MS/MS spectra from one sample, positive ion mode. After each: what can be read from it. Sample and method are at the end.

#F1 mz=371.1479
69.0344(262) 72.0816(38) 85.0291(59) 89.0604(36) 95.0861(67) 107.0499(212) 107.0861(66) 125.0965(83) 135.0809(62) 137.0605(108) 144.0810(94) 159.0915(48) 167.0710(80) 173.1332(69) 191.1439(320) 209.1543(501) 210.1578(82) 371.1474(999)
C16H28KO7+; most likely C16H28O7 as [M+K]+. No structure assigned. This ion alone may not settle the call. RT 637 s.
Annotated peaks: 69.0344: C4H5O+; 85.0291: C4H5O2+; 89.0604: C4H9O2+; 95.0861: C7H11+; 107.0499: C7H7O+; 107.0861: C8H11+; 125.0965: C8H13O+; 135.0809: C9H11O+; 137.0605: C8H9O2+; 167.0710: C9H11O3+; 173.1332: C13H17+ loss of C3H11KO7; 191.1439: C13H19O+ loss of C3H9KO6; 209.1543: C13H21O2+ loss of C3H7KO5; 371.1474: C16H28KO7+ (precursor)

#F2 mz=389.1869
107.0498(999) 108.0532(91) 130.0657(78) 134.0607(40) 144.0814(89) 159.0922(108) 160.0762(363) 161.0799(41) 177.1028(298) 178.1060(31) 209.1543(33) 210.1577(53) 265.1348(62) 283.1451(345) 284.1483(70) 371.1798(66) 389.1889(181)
Best ion formula, uncertain: C24H25N2O3+. RT 637 s.
Annotated peaks: 107.0498: C7H7O+; 130.0657: C9H8N+; 134.0607: C8H8NO+; 144.0814: C10H10N+; 159.0922: C10H11N2+; 160.0762: C10H10NO+; 177.1028: C10H13N2O+; 265.1348: C17H17N2O+ loss of C7H8O2; 283.1451: C17H19N2O2+ loss of C7H6O; 389.1889: C24H25N2O3+ (precursor)

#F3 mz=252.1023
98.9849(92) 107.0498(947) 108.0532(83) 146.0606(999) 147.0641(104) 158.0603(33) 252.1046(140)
C16H14NO2+; most likely C16H13NO2 as [M+H]+. No structure assigned. RT 637 s.
Ranked candidates for C16H13NO2 [M+H]+: 1-[(4-hydroxyphenyl)methyl]indole-3-carbaldehyde, O=Cc1cn(Cc2ccc(O)cc2)c2ccccc12 (10%); none of these (90%)
Annotated peaks: 107.0498: C7H7O+ loss of C9H7NO; 146.0606: C9H8NO+ loss of C7H6O; 252.1046: C16H14NO2+ (precursor)

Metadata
Organism or sample type: Cyrtopodium glutiniferum
Acquired on: Q Exactive Plus
Preparation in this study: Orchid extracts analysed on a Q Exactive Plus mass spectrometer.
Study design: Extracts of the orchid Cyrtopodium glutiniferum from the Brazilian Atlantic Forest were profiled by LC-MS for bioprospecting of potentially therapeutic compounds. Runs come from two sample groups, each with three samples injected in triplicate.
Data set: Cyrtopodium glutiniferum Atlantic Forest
